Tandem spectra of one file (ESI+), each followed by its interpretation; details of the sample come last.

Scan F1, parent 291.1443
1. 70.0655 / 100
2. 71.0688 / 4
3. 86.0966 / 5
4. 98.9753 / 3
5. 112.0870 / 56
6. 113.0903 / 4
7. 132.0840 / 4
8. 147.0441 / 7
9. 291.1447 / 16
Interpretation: Fragments with one fitting formula: 70.0655 C4H8N+. Often a marker: 70.0655 (proline immonium); isomers are possible. Formula candidates: C14H19N4O3+ 0.28. It comes off at 1.9 min.

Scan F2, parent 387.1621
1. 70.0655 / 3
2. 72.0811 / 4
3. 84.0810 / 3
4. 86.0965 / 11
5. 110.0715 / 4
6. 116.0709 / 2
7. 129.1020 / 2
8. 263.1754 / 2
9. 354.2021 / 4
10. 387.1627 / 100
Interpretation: Fragments with one fitting formula: 116.0709 C5H10NO2+, 86.0965 C5H12N+, 84.0810 C5H10N+, 72.0811 C4H10N+, 70.0655 C4H8N+. Often a marker: 86.0965 (leucine or isoleucine immonium), 84.0810 (lysine or pipecolate immonium), 70.0655 (proline immonium); isomers are possible. It comes off at 1.8 min.

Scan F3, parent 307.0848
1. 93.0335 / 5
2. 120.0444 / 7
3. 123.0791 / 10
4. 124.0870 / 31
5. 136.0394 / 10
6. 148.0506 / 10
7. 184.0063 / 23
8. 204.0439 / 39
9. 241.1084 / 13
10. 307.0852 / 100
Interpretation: [M+H]+ of C13H14N4O3S, probably Cc1cc(C)nc(NS(=O)(=O)c2ccc(NC=O)cc2)n1. Likely class: Benzene and substituted derivatives. Estimated probability 0.73. It comes off at 2.0 min.
Annotated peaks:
- m/z 307.0852 C13H15N4O3S+ precursor
- m/z 241.1084 C13H13N4O+
- m/z 204.0439 C6H10N3O3S+
- m/z 184.0063 C7H6NO3S+ (piece *S(=O)(=O)c1ccc(NC=O)cc1)
- m/z 148.0506 C7H6N3O+
- m/z 136.0394 C7H6NO2+
- m/z 124.0870 C6H10N3+ (piece *Nc1nc(C)cc(C)n1)
- m/z 123.0791 C6H9N3+•
- m/z 120.0444 C7H6NO+ (piece *c1ccc(NC=O)cc1)
- m/z 93.0335 C6H5O+
Ranked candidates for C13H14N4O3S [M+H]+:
- Cc1cc(C)nc(NS(=O)(=O)c2ccc(NC=O)cc2)n1: 73%
- other: 27%

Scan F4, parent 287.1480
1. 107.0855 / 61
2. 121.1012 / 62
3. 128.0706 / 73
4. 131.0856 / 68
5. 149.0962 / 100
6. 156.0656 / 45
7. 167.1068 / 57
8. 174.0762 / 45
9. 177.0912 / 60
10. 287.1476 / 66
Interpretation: Mass differences fit C6H12O6 to 107.0855. Fragments with one fitting formula: 149.0962 C10H13O+, 131.0856 C10H11+, 121.1012 C9H13+, 107.0855 C8H11+. It comes off at 2.3 min.

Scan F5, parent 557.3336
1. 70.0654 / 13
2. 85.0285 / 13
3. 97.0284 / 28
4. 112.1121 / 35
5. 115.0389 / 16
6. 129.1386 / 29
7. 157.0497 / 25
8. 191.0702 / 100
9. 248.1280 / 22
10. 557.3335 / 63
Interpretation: Ion C30H45N4O6+, likely [M+H]+ of C30H44N4O6; structure open. Estimated probability 0.78. It comes off at 1.9 min.
Annotated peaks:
- m/z 557.3335 C30H45N4O6+ precursor
- m/z 248.1280 C14H18NO3+
- m/z 191.0702 C11H11O3+
- m/z 157.0497 C7H9O4+
- m/z 129.1386 C7H17N2+
- m/z 115.0389 C5H7O3+
- m/z 112.1121 C7H14N+
- m/z 97.0284 C5H5O2+
- m/z 85.0285 C4H5O2+
- m/z 70.0654 C4H8N+
Ranked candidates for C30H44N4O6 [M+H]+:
- COc1ccc(C=CC(=O)NCCCNCCCCN(CCCN)C(=O)CCc2ccc(O)c(O)c2)cc1OC (in silico): 6%
- COc1ccc(C=CC(=O)NCCCNCCCCNCCCNC(=O)CCc2ccc(O)c(O)c2)cc1OC (in silico): 5%
- other: 89%

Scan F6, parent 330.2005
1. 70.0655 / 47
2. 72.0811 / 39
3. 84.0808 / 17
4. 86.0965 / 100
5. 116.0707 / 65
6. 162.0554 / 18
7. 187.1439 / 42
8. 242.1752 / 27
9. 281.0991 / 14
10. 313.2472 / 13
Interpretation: Ion C15H28N3O5+, likely [M+H]+ of C15H27N3O5; structure open. Likely class: Carboxylic acids and derivatives. Estimated probability 0.95. It comes off at 1.7 min.
Annotated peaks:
- m/z 242.1752 C13H24NO3+
- m/z 187.1439 C9H19N2O2+
- m/z 162.0554 C9H8NO2+
- m/z 116.0707 C5H10NO2+
- m/z 86.0965 C5H12N+
- m/z 84.0808 C5H10N+
- m/z 72.0811 C4H10N+
- m/z 70.0655 C4H8N+
Ranked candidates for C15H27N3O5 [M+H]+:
- Thr-Ile-Pro, CCC(C)C(NC(=O)C(N)C(C)O)C(=O)N1CCCC1C(=O)O: 10%
- Thr-Leu-Pro, CC(C)CC(NC(=O)C(N)C(C)O)C(=O)N1CCCC1C(=O)O: 7%
- other: 83%

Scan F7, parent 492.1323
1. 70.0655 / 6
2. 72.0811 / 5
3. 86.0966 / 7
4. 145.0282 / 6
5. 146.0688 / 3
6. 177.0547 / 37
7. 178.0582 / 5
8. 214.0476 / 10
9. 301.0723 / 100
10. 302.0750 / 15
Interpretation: Fragments with one fitting formula: 86.0966 C5H12N+, 72.0811 C4H10N+, 70.0655 C4H8N+. It comes off at 2.0 min.

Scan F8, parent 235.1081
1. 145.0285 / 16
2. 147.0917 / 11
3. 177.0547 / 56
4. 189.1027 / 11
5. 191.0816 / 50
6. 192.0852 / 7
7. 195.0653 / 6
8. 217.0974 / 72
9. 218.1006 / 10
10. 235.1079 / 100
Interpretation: Tentatively 4-(2-hydroxyethyl)-6,7-dimethyl-1H-quinoxaline-2,3-dione, Cc1cc2[nH]c(=O)c(=O)n(CCO)c2cc1C (C12H14N2O3, [M+H]+). Estimated probability 0.59. It comes off at 2.4 min.
Annotated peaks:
- m/z 235.1079 C12H15N2O3+ precursor
- m/z 217.0974 C12H13N2O2+
- m/z 191.0816 C10H11N2O2+
- m/z 189.1027 C11H13N2O+
- m/z 177.0547 C10H9O3+
- m/z 147.0917 C9H11N2+
- m/z 145.0285 C9H5O2+
Ranked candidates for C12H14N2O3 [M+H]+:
- 4-(2-hydroxyethyl)-6,7-dimethyl-1H-quinoxaline-2,3-dione, Cc1cc2[nH]c(=O)c(=O)n(CCO)c2cc1C: 59%
- 6-methyl-4-morpholin-4-yl-1H-furo[3,4-c]pyridin-3-one, Cc1cc2c(c(N3CCOCC3)n1)C(=O)OC2: 6%
- other: 35%

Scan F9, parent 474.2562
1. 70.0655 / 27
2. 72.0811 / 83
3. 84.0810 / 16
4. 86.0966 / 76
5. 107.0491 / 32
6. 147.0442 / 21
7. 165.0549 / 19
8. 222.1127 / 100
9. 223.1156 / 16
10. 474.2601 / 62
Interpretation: Likely Di-dihydrocaffeoyl spermidine, O=C(CCc1ccc(O)c(O)c1)NCCCCNCCCNC(=O)CCc1ccc(O)c(O)c1 or a close isomer (C25H35N3O6, [M+H]+). Estimated probability 0.81. It comes off at 1.9 min.
Annotated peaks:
- m/z 474.2601 C25H36N3O6+ precursor
- m/z 222.1127 C12H16NO3+
- m/z 165.0549 C9H9O3+
- m/z 147.0442 C9H7O2+
- m/z 107.0491 C7H7O+
- m/z 86.0966 C5H12N+
- m/z 84.0810 C5H10N+
- m/z 72.0811 C4H10N+
- m/z 70.0655 C4H8N+
Ranked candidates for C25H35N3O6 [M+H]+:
- Di-dihydrocaffeoyl spermidine, O=C(CCc1ccc(O)c(O)c1)NCCCCNCCCNC(=O)CCc1ccc(O)c(O)c1: 49%
- NCCCNCCCCN(C(=O)CCc1ccc(O)c(O)c1)C(=O)CCc1ccc(O)c(O)c1: 5%
- NCCCCN(CCCNC(=O)CCc1ccc(O)c(O)c1)C(=O)CCc1ccc(O)c(O)c1: 4%
- NCCCN(CCCCNC(=O)CCc1ccc(O)c(O)c1)C(=O)CCc1ccc(O)c(O)c1: 3%
- other: 39%

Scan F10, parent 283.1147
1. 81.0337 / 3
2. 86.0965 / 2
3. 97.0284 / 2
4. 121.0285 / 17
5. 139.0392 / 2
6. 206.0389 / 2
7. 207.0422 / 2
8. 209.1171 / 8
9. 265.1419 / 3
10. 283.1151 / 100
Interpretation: Fragments with one fitting formula: 86.0965 C5H12N+, 81.0337 C5H5O+. It comes off at 2.1 min.

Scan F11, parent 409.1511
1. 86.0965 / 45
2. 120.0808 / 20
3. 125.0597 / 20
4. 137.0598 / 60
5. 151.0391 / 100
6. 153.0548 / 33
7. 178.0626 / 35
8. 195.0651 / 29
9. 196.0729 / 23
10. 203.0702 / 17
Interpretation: Fragments with one fitting formula: 153.0548 C8H9O3+, 120.0808 C8H10N+, 86.0965 C5H12N+. Often a marker: 120.0808 (phenylalanine immonium), 86.0965 (leucine or isoleucine immonium); isomers are possible. Formula candidates: C21H21N4O5+ 0.12. It comes off at 1.8 min.

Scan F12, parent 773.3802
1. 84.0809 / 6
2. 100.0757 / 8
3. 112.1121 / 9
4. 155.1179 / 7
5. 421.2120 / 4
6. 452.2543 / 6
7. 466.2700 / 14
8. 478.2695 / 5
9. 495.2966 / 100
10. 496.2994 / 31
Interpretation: Fragments with one fitting formula: 112.1121 C7H14N+, 84.0809 C5H10N+. It comes off at 2.0 min.

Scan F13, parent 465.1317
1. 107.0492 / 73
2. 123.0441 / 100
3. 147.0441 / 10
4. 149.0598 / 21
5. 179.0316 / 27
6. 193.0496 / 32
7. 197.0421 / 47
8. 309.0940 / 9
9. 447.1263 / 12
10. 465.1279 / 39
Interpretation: Unassigned. It comes off at 2.3 min.

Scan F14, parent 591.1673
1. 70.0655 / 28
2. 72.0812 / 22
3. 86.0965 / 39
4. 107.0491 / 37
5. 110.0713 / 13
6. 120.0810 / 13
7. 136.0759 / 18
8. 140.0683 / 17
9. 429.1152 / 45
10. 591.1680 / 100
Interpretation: Mass differences fit C6H10O5 to 429.1152. Fragments with one fitting formula: 136.0759 C8H10NO+, 120.0810 C8H10N+, 86.0965 C5H12N+, 72.0812 C4H10N+, 70.0655 C4H8N+. Often a marker: 136.0759 (tyrosine immonium), 120.0810 (phenylalanine immonium), 86.0965 (leucine or isoleucine immonium); isomers are possible. It comes off at 2.2 min.

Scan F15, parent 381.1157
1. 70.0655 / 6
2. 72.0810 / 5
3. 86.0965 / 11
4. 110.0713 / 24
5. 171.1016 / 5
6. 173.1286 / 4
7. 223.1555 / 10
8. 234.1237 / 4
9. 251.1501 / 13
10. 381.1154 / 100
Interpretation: Fragments with one fitting formula: 86.0965 C5H12N+, 72.0810 C4H10N+, 70.0655 C4H8N+. Often a marker: 86.0965 (leucine or isoleucine immonium), 70.0655 (proline immonium); isomers are possible. It comes off at 1.7 min.

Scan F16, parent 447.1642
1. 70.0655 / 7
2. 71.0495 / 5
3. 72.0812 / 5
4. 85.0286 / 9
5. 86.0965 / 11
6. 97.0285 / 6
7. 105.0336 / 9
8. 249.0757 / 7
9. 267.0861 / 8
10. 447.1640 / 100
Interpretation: Fragments with one fitting formula: 97.0285 C5H5O2+, 86.0965 C5H12N+, 85.0286 C4H5O2+, 72.0812 C4H10N+, 71.0495 C4H7O+, 70.0655 C4H8N+. Often a marker: 86.0965 (leucine or isoleucine immonium), 70.0655 (proline immonium); isomers are possible. Formula candidates: C22H24N4NaO5+ 0.11. It comes off at 2.1 min.

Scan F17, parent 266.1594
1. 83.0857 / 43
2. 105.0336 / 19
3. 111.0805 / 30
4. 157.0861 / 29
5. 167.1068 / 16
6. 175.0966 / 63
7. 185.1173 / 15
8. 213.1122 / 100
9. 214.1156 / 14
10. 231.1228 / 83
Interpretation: A weak lead: MG 8:1;O2, C11H20O6, [M+NH4]+. Estimated probability 0.79. It comes off at 2.2 min.
Annotated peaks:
- m/z 231.1228 C11H19O5+
- m/z 213.1122 C11H17O4+
- m/z 185.1173 C10H17O3+
- m/z 175.0966 C8H15O4+
- m/z 167.1068 C10H15O2+
- m/z 157.0861 C8H13O3+
- m/z 111.0805 C7H11O+
- m/z 105.0336 C7H5O+
- m/z 83.0857 C6H11+

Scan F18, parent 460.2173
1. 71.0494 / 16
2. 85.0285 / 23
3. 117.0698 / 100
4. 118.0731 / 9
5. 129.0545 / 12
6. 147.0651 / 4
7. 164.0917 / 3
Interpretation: [M+NH4]+ of C21H30O10; a weak lead is CC1OC(OCC2OC(OCC=Cc3ccccc3)C(O)C(O)C2O)C(O)C(O)C1O or something close to it. Likely class: Fatty Acyls. Estimated probability 0.52. It comes off at 2.6 min.
Annotated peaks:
- m/z 129.0545 C6H9O3+
- m/z 117.0698 C9H9+
- m/z 85.0285 C4H5O2+
- m/z 71.0494 C4H7O+
Ranked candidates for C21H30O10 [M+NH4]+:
- CC1OC(OCC2OC(OCC=Cc3ccccc3)C(O)C(O)C2O)C(O)C(O)C1O: 33%
- other: 67%

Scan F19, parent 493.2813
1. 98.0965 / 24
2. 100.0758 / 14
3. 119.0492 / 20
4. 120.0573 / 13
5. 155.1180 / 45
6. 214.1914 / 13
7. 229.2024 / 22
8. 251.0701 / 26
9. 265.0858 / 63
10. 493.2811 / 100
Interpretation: [M+H]+ of C28H36N4O4; a weak lead is O=C1C2c3cc(ccc3OC2c2ccc(O)cc2)C2CC(O)=NCCCN1CCCCNCCCN2 or something close to it. Estimated probability 0.51. It comes off at 2.2 min.
Annotated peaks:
- m/z 493.2811 C28H37N4O4+ precursor
- m/z 265.0858 C17H13O3+
- m/z 251.0701 C16H11O3+
- m/z 229.2024 C11H25N4O+
- m/z 214.1914 C11H24N3O+
- m/z 155.1180 C8H15N2O+
- m/z 120.0573 C8H8O+•
- m/z 119.0492 C8H7O+
- m/z 100.0758 C5H10NO+
- m/z 98.0965 C6H12N+
Ranked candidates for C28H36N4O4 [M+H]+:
- O=C1C2c3cc(ccc3OC2c2ccc(O)cc2)C2CC(O)=NCCCN1CCCCNCCCN2: 35%
- O=C1CC2NCCCNCCCCN(CCCN1)C(=O)C=Cc1ccc(O)c(c1)Oc1ccc2cc1: 12%
- O=C1CC2NCCCNCCCCN(CCCN1)C(=O)C1c3c(cccc32)OC1c1ccc(O)cc1: 11%
- O=C1CC2NCCCCNCCCN(CCCN1)C(=O)C1c3cc2ccc3OC1c1ccc(O)cc1: 6%
- other: 36%

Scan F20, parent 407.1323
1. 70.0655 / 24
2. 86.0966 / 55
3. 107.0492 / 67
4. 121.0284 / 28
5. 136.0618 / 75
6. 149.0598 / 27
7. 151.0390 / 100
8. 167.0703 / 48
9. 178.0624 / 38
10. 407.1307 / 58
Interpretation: Fragments with one fitting formula: 86.0966 C5H12N+, 70.0655 C4H8N+. Often a marker: 86.0966 (leucine or isoleucine immonium), 70.0655 (proline immonium); isomers are possible. It comes off at 2.3 min.

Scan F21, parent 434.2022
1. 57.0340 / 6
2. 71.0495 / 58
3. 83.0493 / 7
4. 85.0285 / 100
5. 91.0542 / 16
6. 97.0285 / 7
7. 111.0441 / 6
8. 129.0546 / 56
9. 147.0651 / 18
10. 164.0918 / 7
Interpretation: [M+NH4]+ of C19H28O10; a weak lead is CC1OC(OC2C(OCc3ccccc3)OC(CO)C(O)C2O)C(O)C(O)C1O or something close to it. Likely class: Organooxygen compounds. Estimated probability 0.52. It comes off at 2.0 min.
Annotated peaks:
- m/z 164.0918 C6H14NO4+
- m/z 147.0651 C6H11O4+
- m/z 129.0546 C6H9O3+
- m/z 111.0441 C6H7O2+
- m/z 97.0285 C5H5O2+
- m/z 91.0542 C7H7+
- m/z 85.0285 C4H5O2+
- m/z 83.0493 C5H7O+
- m/z 71.0495 C4H7O+
- m/z 57.0340 C3H5O+
Ranked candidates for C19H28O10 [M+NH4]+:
- hydrangeifolin I, CC1OC(OCC2OC(OCc3ccccc3)C(O)C(O)C2O)C(O)C(O)C1O: 15%
- CC1OC(OC2C(OCc3ccccc3)OC(CO)C(O)C2O)C(O)C(O)C1O: 12%
- other: 73%

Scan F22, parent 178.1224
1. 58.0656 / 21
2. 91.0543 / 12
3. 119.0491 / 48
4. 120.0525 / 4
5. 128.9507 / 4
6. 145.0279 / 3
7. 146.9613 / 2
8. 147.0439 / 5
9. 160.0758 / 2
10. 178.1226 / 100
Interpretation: [M]+ of C11H16NO, probably trimethyl(phenacyl)azanium, C[N+](C)(C)CC(=O)c1ccccc1. This scan alone may not settle the call. Estimated probability 0.72. It comes off at 1.6 min.
Annotated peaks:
- m/z 178.1226 C11H16NO+ precursor
- m/z 119.0491 C8H7O+ (piece *CC(=O)c1ccccc1)
- m/z 91.0543 C7H7+
- m/z 58.0656 C3H8N+ dimethyliminium
Ranked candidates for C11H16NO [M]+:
- trimethyl(phenacyl)azanium, C[N+](C)(C)CC(=O)c1ccccc1: 72%
- other: 28%

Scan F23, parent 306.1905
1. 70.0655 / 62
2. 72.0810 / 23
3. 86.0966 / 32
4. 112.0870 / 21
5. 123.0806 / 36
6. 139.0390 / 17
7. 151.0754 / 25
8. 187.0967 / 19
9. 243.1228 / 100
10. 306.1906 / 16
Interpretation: Ion C14H28NO6+, likely [M+H]+ of C14H27NO6; structure open. This scan alone may not settle the call. Estimated probability 0.81. It comes off at 1.9 min.
Annotated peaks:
- m/z 306.1906 C14H28NO6+ precursor
- m/z 243.1228 C12H19O5+
- m/z 187.0967 C9H15O4+
- m/z 151.0754 C9H11O2+
- m/z 139.0390 C7H7O3+
- m/z 123.0806 C8H11O+
- m/z 86.0966 C5H12N+
- m/z 72.0810 C4H10N+
- m/z 70.0655 C4H8N+

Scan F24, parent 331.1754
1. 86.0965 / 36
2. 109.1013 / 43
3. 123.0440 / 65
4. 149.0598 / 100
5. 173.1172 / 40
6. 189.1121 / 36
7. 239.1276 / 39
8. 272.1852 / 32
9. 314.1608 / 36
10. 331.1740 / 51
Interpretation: Fragments with one fitting formula: 109.1013 C8H13+, 86.0965 C5H12N+. Often a marker: 86.0965 (leucine or isoleucine immonium); isomers are possible. It comes off at 2.4 min.

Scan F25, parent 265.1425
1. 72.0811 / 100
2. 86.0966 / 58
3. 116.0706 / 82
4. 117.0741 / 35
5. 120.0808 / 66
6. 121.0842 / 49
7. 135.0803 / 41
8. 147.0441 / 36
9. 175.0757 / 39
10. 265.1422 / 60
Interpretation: Fragments with one fitting formula: 120.0808 C8H10N+, 116.0706 C5H10NO2+, 86.0966 C5H12N+, 72.0811 C4H10N+. Often a marker: 120.0808 (phenylalanine immonium), 86.0966 (leucine or isoleucine immonium); isomers are possible. It comes off at 1.8 min.

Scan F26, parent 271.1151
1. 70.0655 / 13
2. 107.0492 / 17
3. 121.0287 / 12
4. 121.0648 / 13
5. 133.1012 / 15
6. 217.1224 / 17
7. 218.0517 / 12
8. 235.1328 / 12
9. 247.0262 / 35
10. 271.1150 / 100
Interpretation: Fragments with one fitting formula: 133.1012 C10H13+, 107.0492 C7H7O+, 70.0655 C4H8N+. Often a marker: 70.0655 (proline immonium); isomers are possible. It comes off at 2.3 min.

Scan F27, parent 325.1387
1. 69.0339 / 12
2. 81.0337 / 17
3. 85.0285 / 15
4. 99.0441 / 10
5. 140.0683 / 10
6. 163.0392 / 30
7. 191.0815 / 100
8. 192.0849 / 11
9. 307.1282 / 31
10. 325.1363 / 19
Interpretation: [M+H]+ of C15H20N2O6, probably Quinoxalinedione + 2Methyl +, Cc1cc2[nH]c(=O)c(=O)n(CC(O)C(O)C(O)CO)c2cc1C. Likely class: Diazanaphthalenes. Estimated probability 0.72. It comes off at 2.0 min.
Annotated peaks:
- m/z 325.1363 C15H21N2O6+ precursor
- m/z 307.1282 C15H19N2O5+
- m/z 191.0815 C10H11N2O2+ (piece *n1c(=O)c(=O)[nH]c2cc(C)c(C)cc21)
- m/z 163.0392 C9H7O3+
- m/z 99.0441 C5H7O2+
- m/z 85.0285 C4H5O2+
- m/z 81.0337 C5H5O+
- m/z 69.0339 C4H5O+
Ranked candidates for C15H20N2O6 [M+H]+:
- Quinoxalinedione + 2Methyl +, Cc1cc2[nH]c(=O)c(=O)n(CC(O)C(O)C(O)CO)c2cc1C: 72%
- other: 28%

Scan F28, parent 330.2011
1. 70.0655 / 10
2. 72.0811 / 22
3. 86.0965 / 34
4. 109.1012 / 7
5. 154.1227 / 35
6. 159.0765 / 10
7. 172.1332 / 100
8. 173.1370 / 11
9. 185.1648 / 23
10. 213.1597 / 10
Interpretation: Formula candidates: C15H28N3O5+ 0.68. If right, neutral C15H27N3O5, [M+H]+. Assuming C15H28N3O5+: main product ions: 213.1597 C11H21N2O2+, 185.1648 C10H21N2O+, 172.1332 C9H18NO2+, 159.0765 C6H11N2O3+, 154.1227 C9H16NO+, 109.1012 C8H13+, 86.0965 C5H12N+, 72.0811 C4H10N+, 70.0655 C4H8N+. It comes off at 2.0 min.

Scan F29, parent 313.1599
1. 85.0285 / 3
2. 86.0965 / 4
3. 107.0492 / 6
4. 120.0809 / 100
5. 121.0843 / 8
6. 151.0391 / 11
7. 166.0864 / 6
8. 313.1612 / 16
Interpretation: Fragments with one fitting formula: 120.0809 C8H10N+, 107.0492 C7H7O+. Often a marker: 120.0809 (phenylalanine immonium); isomers are possible. Formula candidates: C11H25N2O8+ 0.11. It comes off at 2.4 min.

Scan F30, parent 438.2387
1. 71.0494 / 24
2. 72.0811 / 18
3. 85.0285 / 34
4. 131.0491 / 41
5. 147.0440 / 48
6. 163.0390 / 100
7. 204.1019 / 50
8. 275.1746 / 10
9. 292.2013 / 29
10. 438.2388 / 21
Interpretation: Likely Dicoumaroyl Spermidine, O=C(C=Cc1ccc(O)cc1)NCCCCNCCCNC(=O)C=Cc1ccc(O)cc1 or a close isomer (C25H31N3O4, [M+H]+). Estimated probability 0.82. It comes off at 2.5 min.
Annotated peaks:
- m/z 438.2388 C25H32N3O4+ precursor
- m/z 292.2013 C16H26N3O2+
- m/z 275.1746 C16H23N2O2+
- m/z 204.1019 C12H14NO2+
- m/z 163.0390 C9H7O3+
- m/z 147.0440 C9H7O2+
- m/z 131.0491 C9H7O+
- m/z 85.0285 C4H5O2+
- m/z 72.0811 C4H10N+
- m/z 71.0494 C4H7O+
Ranked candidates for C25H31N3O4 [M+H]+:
- Dicoumaroyl Spermidine, O=C(C=Cc1ccc(O)cc1)NCCCCNCCCNC(=O)C=Cc1ccc(O)cc1: 48%
- O=C1CC(c2ccc(O)cc2)NCCCN(C(=O)C=Cc2ccc(O)cc2)CCCCN1: 14%
- NCCCCNCCCN(C(=O)C=Cc1ccc(O)cc1)C(=O)C=Cc1ccc(O)cc1: 3%
- other: 35%

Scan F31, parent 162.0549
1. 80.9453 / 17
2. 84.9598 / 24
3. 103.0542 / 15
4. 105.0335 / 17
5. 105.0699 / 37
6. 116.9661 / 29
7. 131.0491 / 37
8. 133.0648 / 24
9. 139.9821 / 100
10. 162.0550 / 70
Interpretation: Ion formula probably C9H8NO2+. Much of the strong signal is not assigned to this ion. It comes off at 1.7 min.

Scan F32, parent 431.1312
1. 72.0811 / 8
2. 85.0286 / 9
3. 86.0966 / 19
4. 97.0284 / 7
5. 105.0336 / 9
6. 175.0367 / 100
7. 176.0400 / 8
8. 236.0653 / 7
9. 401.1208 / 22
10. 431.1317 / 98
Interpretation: Mass differences fit CH2O to 401.1208. Fragments with one fitting formula: 86.0966 C5H12N+, 85.0286 C4H5O2+, 72.0811 C4H10N+. Often a marker: 86.0966 (leucine or isoleucine immonium); isomers are possible. It comes off at 1.8 min.

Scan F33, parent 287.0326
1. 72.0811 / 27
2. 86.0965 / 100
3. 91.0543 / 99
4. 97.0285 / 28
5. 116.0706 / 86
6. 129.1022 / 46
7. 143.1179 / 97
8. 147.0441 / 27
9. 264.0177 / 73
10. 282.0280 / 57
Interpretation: Fragments with one fitting formula: 97.0285 C5H5O2+, 91.0543 C7H7+, 86.0965 C5H12N+, 72.0811 C4H10N+. Often a marker: 91.0543 (benzyl or tropylium), 86.0965 (leucine or isoleucine immonium); isomers are possible. It comes off at 1.7 min.

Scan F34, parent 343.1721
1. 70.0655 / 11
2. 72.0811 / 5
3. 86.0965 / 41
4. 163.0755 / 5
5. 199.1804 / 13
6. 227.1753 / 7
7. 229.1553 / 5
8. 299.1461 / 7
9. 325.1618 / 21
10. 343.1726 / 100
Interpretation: Mass differences fit H2O to 325.1618. Fragments with one fitting formula: 86.0965 C5H12N+, 72.0811 C4H10N+, 70.0655 C4H8N+. Often a marker: 86.0965 (leucine or isoleucine immonium), 70.0655 (proline immonium); isomers are possible. Formula candidates: C12H27N2O9+ 0.10. It comes off at 2.3 min.

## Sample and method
Organism: Mus musculus
Mass spectrometer: Q Exactive
Study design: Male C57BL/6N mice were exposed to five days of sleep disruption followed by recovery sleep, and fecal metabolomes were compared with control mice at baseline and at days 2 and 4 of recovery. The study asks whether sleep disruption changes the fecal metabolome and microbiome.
Strain: C57BL/6N
Material: feces
Method: C18 UHPLC, Q Exactive, positive mode
Dataset: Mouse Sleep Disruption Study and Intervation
